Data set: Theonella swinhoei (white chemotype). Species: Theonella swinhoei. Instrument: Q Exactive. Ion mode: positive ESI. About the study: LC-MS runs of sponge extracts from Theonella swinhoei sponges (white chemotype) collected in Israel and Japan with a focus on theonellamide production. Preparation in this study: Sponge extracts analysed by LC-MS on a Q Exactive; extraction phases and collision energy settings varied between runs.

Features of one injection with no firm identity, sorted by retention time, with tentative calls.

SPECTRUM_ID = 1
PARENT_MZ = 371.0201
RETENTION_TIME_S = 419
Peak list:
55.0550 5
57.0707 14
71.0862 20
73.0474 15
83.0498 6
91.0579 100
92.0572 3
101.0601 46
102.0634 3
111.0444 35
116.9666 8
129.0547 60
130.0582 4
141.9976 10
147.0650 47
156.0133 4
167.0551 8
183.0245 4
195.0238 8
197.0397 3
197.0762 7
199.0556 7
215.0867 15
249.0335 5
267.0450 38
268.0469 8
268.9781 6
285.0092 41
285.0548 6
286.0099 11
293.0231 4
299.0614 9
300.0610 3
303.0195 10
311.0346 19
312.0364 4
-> Fragments with one fitting formula: 129.0547 C6H9O3+, 111.0444 C6H7O2+, 101.0601 C5H9O2+, 83.0498 C5H7O+, 71.0862 C5H11+.

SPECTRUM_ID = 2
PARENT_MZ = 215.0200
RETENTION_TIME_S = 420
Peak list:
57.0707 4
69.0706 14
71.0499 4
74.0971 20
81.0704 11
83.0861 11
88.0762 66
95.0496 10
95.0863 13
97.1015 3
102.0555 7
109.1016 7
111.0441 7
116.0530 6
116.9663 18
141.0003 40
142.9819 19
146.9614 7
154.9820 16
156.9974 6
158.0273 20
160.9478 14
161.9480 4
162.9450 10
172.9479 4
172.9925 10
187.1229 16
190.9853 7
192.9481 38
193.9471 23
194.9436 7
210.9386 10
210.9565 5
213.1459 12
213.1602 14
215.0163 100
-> Fragments with one fitting formula: 111.0441 C6H7O2+.

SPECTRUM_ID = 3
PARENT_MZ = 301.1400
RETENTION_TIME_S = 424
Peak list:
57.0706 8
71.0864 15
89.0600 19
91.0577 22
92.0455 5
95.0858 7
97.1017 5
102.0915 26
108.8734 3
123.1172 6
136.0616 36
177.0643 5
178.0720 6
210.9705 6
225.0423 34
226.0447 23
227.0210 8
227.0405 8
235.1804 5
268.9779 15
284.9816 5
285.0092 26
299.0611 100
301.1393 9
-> Reads as siloxane background ion. (p = 0.95)

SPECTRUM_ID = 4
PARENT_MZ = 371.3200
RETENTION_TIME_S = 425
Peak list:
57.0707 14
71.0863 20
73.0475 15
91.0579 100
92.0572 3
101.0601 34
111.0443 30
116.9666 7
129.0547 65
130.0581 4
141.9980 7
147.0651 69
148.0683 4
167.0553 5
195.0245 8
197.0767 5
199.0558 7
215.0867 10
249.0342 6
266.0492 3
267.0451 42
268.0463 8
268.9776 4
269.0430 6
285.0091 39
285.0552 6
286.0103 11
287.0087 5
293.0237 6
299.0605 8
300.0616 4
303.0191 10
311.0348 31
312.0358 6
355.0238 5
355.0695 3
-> Fragments with one fitting formula: 129.0547 C6H9O3+, 111.0443 C6H7O2+, 101.0601 C5H9O2+, 71.0863 C5H11+.

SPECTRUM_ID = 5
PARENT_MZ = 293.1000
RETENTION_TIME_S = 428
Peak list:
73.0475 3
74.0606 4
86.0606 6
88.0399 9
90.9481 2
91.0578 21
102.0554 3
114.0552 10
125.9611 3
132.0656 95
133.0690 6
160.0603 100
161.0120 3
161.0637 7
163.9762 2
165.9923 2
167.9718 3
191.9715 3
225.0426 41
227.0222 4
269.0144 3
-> Fragments with one fitting formula: 132.0656 C5H10NO3+, 114.0552 C5H8NO2+, 88.0399 C3H6NO2+, 86.0606 C4H8NO+.

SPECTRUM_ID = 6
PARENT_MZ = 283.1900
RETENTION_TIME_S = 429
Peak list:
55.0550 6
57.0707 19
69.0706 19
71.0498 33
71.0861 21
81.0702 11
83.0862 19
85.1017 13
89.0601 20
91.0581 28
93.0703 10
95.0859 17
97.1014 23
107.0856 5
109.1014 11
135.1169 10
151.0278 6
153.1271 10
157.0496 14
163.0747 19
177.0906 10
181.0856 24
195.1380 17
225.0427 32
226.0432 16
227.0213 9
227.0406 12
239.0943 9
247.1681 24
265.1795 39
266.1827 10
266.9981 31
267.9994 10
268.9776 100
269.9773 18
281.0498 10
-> Ion C16H27O4+, likely [M+H]+ of C16H26O4; structure open.

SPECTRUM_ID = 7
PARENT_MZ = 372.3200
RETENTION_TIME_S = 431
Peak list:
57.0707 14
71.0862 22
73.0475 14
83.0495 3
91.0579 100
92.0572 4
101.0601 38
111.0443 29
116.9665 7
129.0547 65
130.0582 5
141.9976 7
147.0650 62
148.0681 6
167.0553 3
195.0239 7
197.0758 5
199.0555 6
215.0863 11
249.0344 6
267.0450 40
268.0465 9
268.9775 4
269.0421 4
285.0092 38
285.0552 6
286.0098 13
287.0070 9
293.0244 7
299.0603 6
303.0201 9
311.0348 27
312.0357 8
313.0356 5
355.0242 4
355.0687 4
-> Fragments with one fitting formula: 129.0547 C6H9O3+, 111.0443 C6H7O2+, 101.0601 C5H9O2+, 71.0862 C5H11+.

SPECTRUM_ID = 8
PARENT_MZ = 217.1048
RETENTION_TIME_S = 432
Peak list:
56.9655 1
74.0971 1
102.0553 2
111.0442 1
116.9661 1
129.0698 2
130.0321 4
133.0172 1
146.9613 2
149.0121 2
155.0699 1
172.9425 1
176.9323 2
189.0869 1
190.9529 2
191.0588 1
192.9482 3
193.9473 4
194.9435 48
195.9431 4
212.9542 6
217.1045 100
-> Reads as inorganic or metal-containing ion. (p = 0.80)

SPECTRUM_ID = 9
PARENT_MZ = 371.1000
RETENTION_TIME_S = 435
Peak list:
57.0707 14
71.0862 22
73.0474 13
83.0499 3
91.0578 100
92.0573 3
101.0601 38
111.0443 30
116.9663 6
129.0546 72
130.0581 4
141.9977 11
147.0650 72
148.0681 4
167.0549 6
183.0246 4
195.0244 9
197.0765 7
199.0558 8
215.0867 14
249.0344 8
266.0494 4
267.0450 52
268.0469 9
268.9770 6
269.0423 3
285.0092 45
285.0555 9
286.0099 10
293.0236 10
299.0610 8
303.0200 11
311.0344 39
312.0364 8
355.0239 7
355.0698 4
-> Reads as metal adduct ion. (p = 0.52)

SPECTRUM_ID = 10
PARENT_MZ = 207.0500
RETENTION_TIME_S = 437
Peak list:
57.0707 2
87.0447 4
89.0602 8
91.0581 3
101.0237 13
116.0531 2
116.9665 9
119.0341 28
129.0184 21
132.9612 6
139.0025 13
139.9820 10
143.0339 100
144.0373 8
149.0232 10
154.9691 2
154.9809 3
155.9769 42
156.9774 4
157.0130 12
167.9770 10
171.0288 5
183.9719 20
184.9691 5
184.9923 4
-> Ion C7H11O7+, likely [M+H]+ of C7H10O7; structure open. Likely class: Carboxylic acids and derivatives. (p = 0.90).
Chance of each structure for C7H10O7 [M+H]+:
- Homocitric acid, O=C(O)CCC(O)(CC(=O)O)C(=O)O 0.46
- 3-Hydroxy-3-(methoxycarbonyl)pentanedioic acid, COC(=O)C(O)(CC(=O)O)CC(=O)O 0.07
- none of these 0.47
Fragment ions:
- 89.0602 C4H9O2+
- 101.0237 C4H5O3+
- 119.0341 C4H7O4+ loss of C3H4O3
- 129.0184 C5H5O4+ loss of C2H6O3
- 143.0339 C6H7O4+ loss of CH2O2 + H2O
- 157.0130 C6H5O5+ loss of CH6O2
- 171.0288 C7H7O5+ loss of 2 H2O

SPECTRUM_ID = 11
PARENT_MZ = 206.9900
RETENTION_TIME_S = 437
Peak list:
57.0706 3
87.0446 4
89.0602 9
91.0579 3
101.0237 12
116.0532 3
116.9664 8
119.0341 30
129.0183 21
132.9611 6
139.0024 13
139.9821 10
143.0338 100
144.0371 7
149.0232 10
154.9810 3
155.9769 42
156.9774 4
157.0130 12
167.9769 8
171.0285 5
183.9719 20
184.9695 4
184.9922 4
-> No annotation.

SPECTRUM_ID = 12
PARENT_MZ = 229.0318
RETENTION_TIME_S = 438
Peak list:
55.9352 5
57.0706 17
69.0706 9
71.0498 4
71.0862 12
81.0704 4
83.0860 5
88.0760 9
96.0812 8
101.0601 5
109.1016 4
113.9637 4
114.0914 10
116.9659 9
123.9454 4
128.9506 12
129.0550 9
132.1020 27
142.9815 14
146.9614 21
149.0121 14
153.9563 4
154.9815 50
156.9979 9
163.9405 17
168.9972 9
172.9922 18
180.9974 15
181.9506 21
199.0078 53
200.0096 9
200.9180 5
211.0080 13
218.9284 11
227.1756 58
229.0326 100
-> Tentative composition C7H10NaO7+. This ion alone may not settle the call. Much of the strong signal is not assigned to this ion.

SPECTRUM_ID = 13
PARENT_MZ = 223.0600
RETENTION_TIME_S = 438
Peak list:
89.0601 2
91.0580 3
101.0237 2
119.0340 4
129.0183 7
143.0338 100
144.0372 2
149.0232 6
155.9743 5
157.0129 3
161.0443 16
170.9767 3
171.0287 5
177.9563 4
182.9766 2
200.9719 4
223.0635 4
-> Tentative composition C11H11O5+. (p = 0.75).
Fragment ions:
- 119.0340 C4H7O4+
- 129.0183 C5H5O4+ loss of C6H6O
- 143.0338 C6H7O4+ loss of C5H4O
- 149.0232 C8H5O3+ loss of C3H6O2
- 171.0287 C7H7O5+ loss of C4H4
- 223.0635 C11H11O5+ (precursor)

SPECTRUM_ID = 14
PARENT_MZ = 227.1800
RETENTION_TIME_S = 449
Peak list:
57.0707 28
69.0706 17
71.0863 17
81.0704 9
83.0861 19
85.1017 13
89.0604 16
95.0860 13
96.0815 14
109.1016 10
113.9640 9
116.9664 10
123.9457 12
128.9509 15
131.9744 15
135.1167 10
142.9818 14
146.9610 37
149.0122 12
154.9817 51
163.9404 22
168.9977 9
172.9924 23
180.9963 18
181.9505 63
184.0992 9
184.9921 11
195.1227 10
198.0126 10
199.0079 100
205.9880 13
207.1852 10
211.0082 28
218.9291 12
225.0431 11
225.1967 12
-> Fragments with one fitting formula: 109.1016 C8H13+, 95.0860 C7H11+, 83.0861 C6H11+, 81.0704 C6H9+, 69.0706 C5H9+.

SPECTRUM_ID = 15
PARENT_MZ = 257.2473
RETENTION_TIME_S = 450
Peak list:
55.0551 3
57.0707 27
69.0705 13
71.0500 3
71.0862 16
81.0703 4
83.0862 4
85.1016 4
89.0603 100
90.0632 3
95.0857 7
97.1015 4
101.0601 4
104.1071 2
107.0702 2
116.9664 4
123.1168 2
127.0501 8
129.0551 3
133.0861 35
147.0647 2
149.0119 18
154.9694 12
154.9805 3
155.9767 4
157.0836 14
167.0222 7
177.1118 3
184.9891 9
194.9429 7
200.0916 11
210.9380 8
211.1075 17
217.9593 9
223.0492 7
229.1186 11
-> Ion C16H33O2+, likely [M+H]+ of C16H32O2; structure open. (p = 0.74).
Chance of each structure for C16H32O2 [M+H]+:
- Dodecyl butyrate, CCCCCCCCCCCCOC(=O)CCC 0.05
- Dodecyl isobutyrate, CCCCCCCCCCCCOC(=O)C(C)C 0.04
- Palmitic acid, CCCCCCCCCCCCCCCC(=O)O 0.03
- none of these 0.88
Fragment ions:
- 57.0707 C4H9+
- 69.0705 C5H9+
- 71.0862 C5H11+
- 83.0862 C6H11+
- 95.0857 C7H11+
- 97.1015 C7H13+
